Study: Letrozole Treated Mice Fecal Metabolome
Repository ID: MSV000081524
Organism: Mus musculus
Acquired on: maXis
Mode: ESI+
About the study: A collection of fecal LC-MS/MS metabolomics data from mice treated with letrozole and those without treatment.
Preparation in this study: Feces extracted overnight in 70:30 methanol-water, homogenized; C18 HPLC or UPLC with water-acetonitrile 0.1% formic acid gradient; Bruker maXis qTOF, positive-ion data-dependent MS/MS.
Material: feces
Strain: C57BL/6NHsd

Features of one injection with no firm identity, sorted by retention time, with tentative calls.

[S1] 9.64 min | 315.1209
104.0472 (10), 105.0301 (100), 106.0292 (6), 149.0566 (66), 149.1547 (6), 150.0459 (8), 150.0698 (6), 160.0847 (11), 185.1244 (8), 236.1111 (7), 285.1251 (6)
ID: Composition C18H19O5+; not identified further. A better scan would help confirm this. Much of the strong signal is not assigned to this ion.

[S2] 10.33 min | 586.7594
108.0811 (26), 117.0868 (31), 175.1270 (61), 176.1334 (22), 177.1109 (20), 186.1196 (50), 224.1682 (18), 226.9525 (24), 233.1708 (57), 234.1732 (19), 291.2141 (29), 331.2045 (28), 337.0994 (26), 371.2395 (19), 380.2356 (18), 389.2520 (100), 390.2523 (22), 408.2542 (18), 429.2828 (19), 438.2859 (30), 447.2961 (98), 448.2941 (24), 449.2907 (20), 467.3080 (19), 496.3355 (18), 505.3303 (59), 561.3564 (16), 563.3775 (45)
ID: Unknown.

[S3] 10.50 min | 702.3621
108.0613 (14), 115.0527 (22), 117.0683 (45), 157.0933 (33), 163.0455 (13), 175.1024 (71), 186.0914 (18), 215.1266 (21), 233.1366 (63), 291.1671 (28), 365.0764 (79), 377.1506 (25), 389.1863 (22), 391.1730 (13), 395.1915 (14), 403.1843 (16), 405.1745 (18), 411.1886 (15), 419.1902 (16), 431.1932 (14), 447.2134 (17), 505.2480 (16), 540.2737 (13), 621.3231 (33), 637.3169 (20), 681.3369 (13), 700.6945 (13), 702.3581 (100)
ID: Low-mass fragments fit 117.0683 C9H9+, 115.0527 C9H7+.

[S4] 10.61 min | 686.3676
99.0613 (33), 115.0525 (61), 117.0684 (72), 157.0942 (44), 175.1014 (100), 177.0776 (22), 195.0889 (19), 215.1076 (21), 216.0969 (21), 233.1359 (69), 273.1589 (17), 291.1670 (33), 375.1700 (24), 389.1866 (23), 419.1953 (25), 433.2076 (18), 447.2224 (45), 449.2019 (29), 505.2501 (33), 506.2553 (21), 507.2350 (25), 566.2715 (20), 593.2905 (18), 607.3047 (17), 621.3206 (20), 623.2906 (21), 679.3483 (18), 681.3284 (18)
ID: Low-mass fragments fit 117.0684 C9H9+, 115.0525 C9H7+.

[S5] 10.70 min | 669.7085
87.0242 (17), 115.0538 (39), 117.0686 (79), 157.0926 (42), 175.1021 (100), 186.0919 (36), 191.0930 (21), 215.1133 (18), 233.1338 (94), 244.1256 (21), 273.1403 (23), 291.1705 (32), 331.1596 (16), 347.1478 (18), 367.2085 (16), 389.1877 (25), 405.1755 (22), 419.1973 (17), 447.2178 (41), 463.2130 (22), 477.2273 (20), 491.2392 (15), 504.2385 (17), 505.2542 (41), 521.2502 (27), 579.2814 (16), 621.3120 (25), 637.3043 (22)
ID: Low-mass fragments fit 117.0686 C9H9+, 115.0538 C9H7+.

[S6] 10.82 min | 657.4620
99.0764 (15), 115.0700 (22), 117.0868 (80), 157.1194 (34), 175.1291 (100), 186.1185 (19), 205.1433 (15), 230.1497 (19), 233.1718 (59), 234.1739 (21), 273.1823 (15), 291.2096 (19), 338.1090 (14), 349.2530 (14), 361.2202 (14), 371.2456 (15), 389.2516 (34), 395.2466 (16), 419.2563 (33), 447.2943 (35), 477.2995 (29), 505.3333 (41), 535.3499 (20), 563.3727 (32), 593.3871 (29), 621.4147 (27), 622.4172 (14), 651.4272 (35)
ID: Mass differences fit H2O + NH3 to 622.4172.

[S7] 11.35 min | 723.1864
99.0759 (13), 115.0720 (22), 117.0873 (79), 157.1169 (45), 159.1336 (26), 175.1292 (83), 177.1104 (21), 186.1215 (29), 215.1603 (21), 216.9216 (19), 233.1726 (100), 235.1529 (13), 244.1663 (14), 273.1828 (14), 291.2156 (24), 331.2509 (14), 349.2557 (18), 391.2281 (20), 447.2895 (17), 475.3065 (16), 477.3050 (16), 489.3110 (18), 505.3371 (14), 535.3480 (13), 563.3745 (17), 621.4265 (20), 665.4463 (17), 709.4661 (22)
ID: Not annotated.

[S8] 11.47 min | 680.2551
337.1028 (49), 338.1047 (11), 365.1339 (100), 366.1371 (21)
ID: Candidate ion formulas, none certain: C32H42NO15+ 0.26.

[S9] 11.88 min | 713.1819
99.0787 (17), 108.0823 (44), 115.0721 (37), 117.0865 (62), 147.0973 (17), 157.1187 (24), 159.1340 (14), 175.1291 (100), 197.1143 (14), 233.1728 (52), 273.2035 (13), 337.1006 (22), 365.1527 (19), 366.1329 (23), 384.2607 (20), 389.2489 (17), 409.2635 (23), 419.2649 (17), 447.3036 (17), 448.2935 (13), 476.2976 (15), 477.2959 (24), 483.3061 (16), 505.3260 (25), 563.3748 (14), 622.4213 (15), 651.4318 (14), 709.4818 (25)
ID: Unassigned.

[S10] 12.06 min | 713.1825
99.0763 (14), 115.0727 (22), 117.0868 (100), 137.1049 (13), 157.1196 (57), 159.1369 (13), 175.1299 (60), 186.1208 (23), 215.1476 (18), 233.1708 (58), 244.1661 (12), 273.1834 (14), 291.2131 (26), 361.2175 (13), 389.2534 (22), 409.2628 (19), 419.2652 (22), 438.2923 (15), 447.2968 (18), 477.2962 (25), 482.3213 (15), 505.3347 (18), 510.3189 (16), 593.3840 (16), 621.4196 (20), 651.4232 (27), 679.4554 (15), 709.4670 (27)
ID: Low-mass fragments fit 159.1369 C9H19O2+.

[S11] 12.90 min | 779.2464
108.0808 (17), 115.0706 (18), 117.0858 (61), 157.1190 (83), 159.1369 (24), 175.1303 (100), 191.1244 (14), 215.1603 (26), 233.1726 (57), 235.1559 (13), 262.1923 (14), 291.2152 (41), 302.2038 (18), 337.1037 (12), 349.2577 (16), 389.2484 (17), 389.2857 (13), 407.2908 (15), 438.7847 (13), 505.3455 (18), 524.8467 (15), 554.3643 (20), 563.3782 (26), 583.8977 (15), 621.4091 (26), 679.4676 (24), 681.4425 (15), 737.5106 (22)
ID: Low-mass fragments fit 159.1369 C9H19O2+.

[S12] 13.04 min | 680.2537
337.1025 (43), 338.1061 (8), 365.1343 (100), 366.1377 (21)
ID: Candidate ion formulas, none certain: C32H42NO15+ 0.33.

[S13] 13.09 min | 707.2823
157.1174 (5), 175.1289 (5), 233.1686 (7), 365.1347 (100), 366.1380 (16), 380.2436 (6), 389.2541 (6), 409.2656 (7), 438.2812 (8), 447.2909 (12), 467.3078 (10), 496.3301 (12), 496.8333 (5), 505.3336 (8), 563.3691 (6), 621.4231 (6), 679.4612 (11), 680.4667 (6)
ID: Ion formula probably C40H44NaO10+. This ion alone may not settle the call.
Peak assignments: 365.1347 C22H21O5+

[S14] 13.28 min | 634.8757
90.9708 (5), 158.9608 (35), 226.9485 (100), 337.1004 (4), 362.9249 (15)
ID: Reads as inorganic or metal-containing ion.

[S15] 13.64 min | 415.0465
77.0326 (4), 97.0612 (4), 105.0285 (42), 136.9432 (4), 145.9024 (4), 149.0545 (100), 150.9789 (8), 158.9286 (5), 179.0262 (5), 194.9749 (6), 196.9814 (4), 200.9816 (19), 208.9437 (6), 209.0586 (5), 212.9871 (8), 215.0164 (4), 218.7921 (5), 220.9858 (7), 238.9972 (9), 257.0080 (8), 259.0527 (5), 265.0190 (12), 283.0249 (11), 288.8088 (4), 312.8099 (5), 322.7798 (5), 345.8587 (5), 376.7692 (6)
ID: Ion formula probably C15H16ClN4O6S+.
Peak assignments: 259.0527 C12H16ClO2S+; 194.9749 C8H4ClN2S+; 149.0545 C4H9N2O4+; 105.0285 C2H5N2O3+
Ranked candidates for C15H15ClN4O6S [M+H]+: CCOC(=O)c1ccccc1S(=O)(=O)NC(=O)Nc1nc(Cl)cc(OC)n1 47%; other 53%
